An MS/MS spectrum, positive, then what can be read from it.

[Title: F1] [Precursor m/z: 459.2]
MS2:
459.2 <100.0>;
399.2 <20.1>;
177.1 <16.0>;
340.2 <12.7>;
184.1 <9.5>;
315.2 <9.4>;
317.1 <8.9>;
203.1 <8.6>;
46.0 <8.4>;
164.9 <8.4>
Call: Ion formula probably C24H36NaO7+. RT = 4.9 min

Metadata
Sample origin: Cyanobacteria
Instrument: maXis
Study design: A collection of cyanobacterial samples (plate 31) analysed by LC-MS/MS on a maXis instrument for GNPS molecular networking. Runs are fractions or extracts of different cyanobacterial strains, with no designed comparison between conditions.
Sample metadata: method: maXis instrument
Study: Cyanobacterial collection Plate31
Tags: cyanobacteria
